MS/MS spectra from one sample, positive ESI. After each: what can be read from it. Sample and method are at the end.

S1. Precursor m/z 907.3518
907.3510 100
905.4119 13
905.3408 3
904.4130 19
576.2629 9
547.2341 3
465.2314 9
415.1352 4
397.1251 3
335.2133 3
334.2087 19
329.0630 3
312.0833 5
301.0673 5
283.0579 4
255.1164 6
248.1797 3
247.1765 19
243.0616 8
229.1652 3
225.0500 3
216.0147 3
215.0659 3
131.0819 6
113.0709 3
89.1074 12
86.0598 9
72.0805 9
Fragments with one fitting formula: 113.0709 C5H9N2O+, 89.1074 C4H13N2+, 86.0598 C4H8NO+, 72.0805 C4H10N+. RT 338 s.

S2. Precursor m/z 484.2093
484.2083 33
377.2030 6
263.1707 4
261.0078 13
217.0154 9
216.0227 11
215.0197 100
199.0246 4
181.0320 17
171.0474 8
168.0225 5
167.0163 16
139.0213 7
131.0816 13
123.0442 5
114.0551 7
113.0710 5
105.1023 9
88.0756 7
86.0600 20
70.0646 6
Fragments with one fitting formula: 114.0551 C5H8NO2+, 113.0710 C5H9N2O+, 105.1023 C4H13N2O+, 88.0756 C4H10NO+, 86.0600 C4H8NO+, 70.0646 C4H8N+. RT 339 s.

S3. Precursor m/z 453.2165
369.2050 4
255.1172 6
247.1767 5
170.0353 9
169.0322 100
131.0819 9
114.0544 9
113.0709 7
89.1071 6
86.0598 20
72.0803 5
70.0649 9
Fragments with one fitting formula: 113.0709 C5H9N2O+, 89.1071 C4H13N2+, 86.0598 C4H8NO+, 72.0803 C4H10N+, 70.0649 C4H8N+. RT 347 s.

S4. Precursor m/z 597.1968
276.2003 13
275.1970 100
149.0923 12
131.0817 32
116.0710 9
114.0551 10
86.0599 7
Fragments with one fitting formula: 116.0710 C5H10NO2+, 114.0551 C5H8NO2+, 86.0599 C4H8NO+. RT 351 s.

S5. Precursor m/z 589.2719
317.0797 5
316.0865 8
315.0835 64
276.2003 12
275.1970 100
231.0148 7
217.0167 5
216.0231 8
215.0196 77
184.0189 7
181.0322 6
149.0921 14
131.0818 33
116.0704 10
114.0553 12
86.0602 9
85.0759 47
Fragments with one fitting formula: 116.0704 C5H10NO2+, 114.0553 C5H8NO2+, 86.0602 C4H8NO+, 85.0759 C4H9N2+. RT 352 s.

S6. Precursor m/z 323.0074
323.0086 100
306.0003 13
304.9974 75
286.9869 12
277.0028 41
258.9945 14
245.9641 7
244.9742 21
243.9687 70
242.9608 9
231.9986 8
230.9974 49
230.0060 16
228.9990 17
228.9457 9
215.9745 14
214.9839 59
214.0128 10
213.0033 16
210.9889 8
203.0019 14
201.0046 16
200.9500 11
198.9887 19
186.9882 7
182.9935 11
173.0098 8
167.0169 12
Likely metal adduct ion. (p = 0.51). RT 354 s.

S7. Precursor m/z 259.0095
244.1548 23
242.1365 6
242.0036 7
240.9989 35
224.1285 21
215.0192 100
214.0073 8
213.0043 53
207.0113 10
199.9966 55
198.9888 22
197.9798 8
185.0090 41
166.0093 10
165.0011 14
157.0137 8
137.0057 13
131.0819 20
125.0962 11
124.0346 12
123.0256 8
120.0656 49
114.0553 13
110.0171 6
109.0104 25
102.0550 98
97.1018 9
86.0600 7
Precursor loses H2O to 240.9989, CO2 to 215.0192, CH2O2 to 213.0043, C2H2O3 to 185.0090. RT 356 s.

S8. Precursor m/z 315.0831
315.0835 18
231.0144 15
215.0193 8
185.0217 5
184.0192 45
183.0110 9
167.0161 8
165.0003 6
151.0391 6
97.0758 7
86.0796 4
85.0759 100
Fragments with one fitting formula: 97.0758 C5H9N2+, 85.0759 C4H9N2+. RT 360 s.

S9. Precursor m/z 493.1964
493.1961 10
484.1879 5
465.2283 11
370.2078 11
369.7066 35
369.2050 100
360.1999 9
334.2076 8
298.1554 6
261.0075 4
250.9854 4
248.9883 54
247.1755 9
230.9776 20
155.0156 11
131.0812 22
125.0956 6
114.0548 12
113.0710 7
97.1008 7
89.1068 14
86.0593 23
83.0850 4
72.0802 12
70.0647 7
Fragments with one fitting formula: 114.0548 C5H8NO2+, 113.0710 C5H9N2O+, 97.1008 C7H13+, 89.1068 C4H13N2+, 86.0593 C4H8NO+, 72.0802 C4H10N+, 70.0647 C4H8N+. RT 361 s.

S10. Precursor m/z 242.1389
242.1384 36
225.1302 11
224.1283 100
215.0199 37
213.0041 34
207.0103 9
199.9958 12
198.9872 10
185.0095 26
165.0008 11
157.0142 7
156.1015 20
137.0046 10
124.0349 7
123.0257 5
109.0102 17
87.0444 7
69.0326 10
Ion formula probably C12H20NO4+. RT 361 s.

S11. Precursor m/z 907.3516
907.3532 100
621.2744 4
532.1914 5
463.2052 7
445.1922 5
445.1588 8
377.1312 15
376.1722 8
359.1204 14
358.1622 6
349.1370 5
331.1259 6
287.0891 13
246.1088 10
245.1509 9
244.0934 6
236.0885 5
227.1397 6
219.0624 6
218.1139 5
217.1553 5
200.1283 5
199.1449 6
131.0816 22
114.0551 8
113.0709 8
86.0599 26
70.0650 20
Fragments with one fitting formula: 114.0551 C5H8NO2+, 113.0709 C5H9N2O+, 86.0599 C4H8NO+, 70.0650 C4H8N+. RT 363 s.

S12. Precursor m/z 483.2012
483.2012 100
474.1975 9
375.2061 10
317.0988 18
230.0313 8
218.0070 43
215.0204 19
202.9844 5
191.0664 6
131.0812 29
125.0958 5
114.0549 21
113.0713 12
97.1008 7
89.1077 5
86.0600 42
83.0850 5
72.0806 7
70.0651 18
Fragments with one fitting formula: 114.0549 C5H8NO2+, 113.0713 C5H9N2O+, 97.1008 C7H13+, 89.1077 C4H13N2+, 86.0600 C4H8NO+, 83.0850 C6H11+, 72.0806 C4H10N+, 70.0651 C4H8N+. RT 364 s.

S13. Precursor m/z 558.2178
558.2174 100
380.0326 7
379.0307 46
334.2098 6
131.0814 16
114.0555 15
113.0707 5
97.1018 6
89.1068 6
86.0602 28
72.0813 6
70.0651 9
Fragments with one fitting formula: 114.0555 C5H8NO2+, 113.0707 C5H9N2O+, 97.1018 C7H13+, 89.1068 C4H13N2+, 86.0602 C4H8NO+, 72.0813 C4H10N+, 70.0651 C4H8N+. RT 368 s.

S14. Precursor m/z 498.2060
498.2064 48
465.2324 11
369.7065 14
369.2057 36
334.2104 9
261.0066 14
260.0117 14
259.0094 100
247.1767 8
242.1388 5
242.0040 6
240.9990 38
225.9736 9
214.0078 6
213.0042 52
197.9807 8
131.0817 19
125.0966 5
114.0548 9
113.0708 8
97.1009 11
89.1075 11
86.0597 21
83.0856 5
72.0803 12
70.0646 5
Fragments with one fitting formula: 125.0966 C8H13O+, 114.0548 C5H8NO2+, 113.0708 C5H9N2O+, 97.1009 C7H13+, 89.1075 C4H13N2+, 86.0597 C4H8NO+, 83.0856 C6H11+, 72.0803 C4H10N+. RT 369 s.

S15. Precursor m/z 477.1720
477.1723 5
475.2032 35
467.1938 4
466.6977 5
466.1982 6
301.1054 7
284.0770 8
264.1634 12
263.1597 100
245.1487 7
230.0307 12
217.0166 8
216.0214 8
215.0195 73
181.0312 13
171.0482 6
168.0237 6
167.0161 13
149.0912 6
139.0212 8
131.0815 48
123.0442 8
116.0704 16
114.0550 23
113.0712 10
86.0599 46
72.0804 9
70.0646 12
Fragments with one fitting formula: 149.0912 C5H13N2O3+, 116.0704 C5H10NO2+, 114.0550 C5H8NO2+, 113.0712 C5H9N2O+, 86.0599 C4H8NO+, 72.0804 C4H10N+, 70.0646 C4H8N+. RT 372 s.

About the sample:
Organism: Burkholderia cenocepacia
MS platform: impact II
Medium: M9 minimal medium
Strain: K56-2
Method: positive mode, impact II
Genotype: hmgA mutant (pyomelanin-producing)
Project: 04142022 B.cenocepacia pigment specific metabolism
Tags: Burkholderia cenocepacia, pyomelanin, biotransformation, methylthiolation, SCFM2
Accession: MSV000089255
